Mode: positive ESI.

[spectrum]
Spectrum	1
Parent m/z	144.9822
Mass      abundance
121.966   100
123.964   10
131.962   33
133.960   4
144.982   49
Likely inorganic or metal-containing ion. Confidence 0.80. Retention time: 14.5 min.

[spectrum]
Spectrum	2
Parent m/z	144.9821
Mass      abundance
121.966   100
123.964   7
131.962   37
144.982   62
Likely inorganic or metal-containing ion. Confidence 0.80. Retention time: 14.6 min.

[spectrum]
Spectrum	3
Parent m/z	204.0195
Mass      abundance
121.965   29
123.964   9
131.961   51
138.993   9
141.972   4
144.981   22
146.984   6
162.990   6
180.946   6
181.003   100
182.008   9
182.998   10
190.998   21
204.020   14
Reads as iron adduct ion (FeC5H12N2O3+). Confidence 0.84. Retention time: 14.6 min.

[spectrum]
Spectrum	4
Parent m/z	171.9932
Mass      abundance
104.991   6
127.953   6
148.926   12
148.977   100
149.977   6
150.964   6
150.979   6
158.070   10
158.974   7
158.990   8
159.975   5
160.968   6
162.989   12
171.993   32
Likely inorganic or metal-containing ion. Confidence 0.80. Retention time: 14.6 min.

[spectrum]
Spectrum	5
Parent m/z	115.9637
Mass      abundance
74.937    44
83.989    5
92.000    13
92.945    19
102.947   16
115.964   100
Likely inorganic or metal-containing ion. Confidence 0.80. Retention time: 14.6 min.

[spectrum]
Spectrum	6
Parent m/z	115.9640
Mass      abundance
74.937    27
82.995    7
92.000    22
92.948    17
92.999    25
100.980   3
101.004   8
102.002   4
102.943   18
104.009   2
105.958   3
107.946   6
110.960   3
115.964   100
Likely inorganic or metal-containing ion. A better scan would help confirm this. Confidence 0.78. Retention time: 14.7 min.

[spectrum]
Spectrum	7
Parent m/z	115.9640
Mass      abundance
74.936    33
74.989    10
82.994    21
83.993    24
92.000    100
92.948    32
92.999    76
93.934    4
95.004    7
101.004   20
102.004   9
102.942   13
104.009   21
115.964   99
Likely inorganic or metal-containing ion. A better scan would help confirm this. Confidence 0.78. Retention time: 14.7 min.

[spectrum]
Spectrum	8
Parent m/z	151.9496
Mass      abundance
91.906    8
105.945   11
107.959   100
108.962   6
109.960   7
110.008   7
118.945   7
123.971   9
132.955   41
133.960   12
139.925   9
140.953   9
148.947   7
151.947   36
Likely inorganic or metal-containing ion. Confidence 0.80. Retention time: 14.7 min.

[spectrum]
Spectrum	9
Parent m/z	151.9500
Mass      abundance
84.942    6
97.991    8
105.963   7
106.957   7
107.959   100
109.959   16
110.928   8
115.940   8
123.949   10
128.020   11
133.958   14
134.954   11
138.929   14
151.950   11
Likely inorganic or metal-containing ion. Confidence 0.80. Retention time: 14.7 min.

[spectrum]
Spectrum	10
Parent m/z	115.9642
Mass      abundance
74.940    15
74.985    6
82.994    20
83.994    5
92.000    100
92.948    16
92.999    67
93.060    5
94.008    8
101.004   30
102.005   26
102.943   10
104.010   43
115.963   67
Likely inorganic or metal-containing ion. A better scan would help confirm this. Confidence 0.76. Retention time: 14.7 min.

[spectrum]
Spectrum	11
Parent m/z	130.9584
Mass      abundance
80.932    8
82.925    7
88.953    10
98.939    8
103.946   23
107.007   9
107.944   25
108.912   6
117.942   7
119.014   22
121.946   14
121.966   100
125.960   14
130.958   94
Likely inorganic or metal-containing ion. Confidence 0.80. Retention time: 14.7 min.

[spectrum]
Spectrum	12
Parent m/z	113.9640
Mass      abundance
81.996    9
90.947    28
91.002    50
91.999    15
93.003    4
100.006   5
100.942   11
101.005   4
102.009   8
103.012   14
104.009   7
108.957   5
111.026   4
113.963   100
Reads as iron adduct ion (FeC2H4NO+). A better scan would help confirm this. Confidence 0.94. Retention time: 14.7 min.

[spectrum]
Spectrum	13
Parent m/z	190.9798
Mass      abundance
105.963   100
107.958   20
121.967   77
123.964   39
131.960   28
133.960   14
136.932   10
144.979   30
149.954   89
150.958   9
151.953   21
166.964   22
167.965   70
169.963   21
Likely inorganic or metal-containing ion. Confidence 0.80. Retention time: 14.7 min.

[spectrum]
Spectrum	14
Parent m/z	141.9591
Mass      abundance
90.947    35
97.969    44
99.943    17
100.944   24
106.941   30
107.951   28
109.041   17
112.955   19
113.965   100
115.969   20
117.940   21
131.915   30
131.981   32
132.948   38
Likely inorganic or metal-containing ion. A better scan would help confirm this. Confidence 0.77. Retention time: 14.7 min.

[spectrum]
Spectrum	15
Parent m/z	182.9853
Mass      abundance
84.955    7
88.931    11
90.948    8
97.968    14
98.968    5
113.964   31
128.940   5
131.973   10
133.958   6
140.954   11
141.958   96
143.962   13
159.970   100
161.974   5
Likely inorganic or metal-containing ion. Confidence 0.80. Retention time: 14.7 min.

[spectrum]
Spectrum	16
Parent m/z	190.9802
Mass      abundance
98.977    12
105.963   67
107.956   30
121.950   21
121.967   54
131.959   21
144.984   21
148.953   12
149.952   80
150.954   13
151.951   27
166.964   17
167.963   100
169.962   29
Likely inorganic or metal-containing ion. Confidence 0.80. Retention time: 14.8 min.

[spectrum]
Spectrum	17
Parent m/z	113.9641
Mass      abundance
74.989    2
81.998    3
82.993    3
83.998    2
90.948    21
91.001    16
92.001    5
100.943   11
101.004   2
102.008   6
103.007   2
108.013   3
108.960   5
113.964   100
Reads as iron adduct ion (FeC2H4NO+). A better scan would help confirm this. Confidence 0.94. Retention time: 14.8 min.

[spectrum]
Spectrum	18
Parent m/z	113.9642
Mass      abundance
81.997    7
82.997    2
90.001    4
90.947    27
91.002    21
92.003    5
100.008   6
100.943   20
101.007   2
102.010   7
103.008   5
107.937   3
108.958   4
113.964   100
Reads as iron adduct ion (FeC2H4NO+). A better scan would help confirm this. Confidence 0.93. Retention time: 14.8 min.

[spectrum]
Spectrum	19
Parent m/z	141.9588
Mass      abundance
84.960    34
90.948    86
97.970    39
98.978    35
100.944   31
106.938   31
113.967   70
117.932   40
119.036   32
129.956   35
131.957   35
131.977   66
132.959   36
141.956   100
Likely inorganic or metal-containing ion. A better scan would help confirm this. Confidence 0.78. Retention time: 14.8 min.

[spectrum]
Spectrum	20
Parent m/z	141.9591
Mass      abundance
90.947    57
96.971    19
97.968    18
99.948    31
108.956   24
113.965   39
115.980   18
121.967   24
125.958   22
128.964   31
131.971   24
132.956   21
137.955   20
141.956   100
Likely inorganic or metal-containing ion. A better scan would help confirm this. Confidence 0.76. Retention time: 14.8 min.

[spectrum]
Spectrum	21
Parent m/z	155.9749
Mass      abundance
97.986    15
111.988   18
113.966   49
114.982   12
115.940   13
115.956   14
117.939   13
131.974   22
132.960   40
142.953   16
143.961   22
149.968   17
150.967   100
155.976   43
Likely inorganic or metal-containing ion. Confidence 0.80. Retention time: 14.8 min.

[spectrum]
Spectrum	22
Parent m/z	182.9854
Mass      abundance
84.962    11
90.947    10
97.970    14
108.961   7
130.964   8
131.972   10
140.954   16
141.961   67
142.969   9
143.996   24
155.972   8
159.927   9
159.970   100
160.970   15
Likely inorganic or metal-containing ion. A better scan would help confirm this. Confidence 0.78. Retention time: 14.8 min.

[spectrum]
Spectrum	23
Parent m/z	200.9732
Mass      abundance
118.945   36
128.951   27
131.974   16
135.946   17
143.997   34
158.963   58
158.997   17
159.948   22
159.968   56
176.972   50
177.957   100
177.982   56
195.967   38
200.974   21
Likely inorganic or metal-containing ion. Confidence 0.80. Retention time: 14.8 min.

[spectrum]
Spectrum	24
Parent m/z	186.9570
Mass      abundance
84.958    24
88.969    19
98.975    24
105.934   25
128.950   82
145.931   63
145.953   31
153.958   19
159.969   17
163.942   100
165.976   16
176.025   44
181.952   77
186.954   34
Likely inorganic or metal-containing ion. Confidence 0.80. Retention time: 14.8 min.

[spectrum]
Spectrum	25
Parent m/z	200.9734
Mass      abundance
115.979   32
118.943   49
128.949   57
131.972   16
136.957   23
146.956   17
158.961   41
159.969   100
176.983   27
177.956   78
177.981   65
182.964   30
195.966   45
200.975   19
Likely inorganic or metal-containing ion. A better scan would help confirm this. Confidence 0.78. Retention time: 14.9 min.

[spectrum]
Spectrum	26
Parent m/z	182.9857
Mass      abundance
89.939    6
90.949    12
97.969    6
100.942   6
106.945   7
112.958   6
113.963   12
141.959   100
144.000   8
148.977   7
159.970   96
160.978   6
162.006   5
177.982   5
Likely inorganic or metal-containing ion. Confidence 0.80. Retention time: 14.9 min.

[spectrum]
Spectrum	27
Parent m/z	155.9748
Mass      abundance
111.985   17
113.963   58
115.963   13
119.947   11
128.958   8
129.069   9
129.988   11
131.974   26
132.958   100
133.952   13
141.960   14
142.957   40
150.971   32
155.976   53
Likely inorganic or metal-containing ion. Confidence 0.80. Retention time: 14.9 min.

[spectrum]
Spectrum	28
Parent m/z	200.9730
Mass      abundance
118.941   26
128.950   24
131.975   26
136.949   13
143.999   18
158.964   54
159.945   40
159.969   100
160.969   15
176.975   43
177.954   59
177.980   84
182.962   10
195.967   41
Likely inorganic or metal-containing ion. Confidence 0.80. Retention time: 14.9 min.

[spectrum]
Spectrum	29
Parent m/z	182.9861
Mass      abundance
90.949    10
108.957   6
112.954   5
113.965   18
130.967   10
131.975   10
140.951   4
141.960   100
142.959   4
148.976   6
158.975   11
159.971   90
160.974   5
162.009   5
Likely inorganic or metal-containing ion. Confidence 0.80. Retention time: 14.9 min.

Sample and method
Instrument: maXis 4G
Study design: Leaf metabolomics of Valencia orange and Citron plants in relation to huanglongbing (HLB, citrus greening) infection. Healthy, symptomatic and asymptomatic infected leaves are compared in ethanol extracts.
Run type: blank
Data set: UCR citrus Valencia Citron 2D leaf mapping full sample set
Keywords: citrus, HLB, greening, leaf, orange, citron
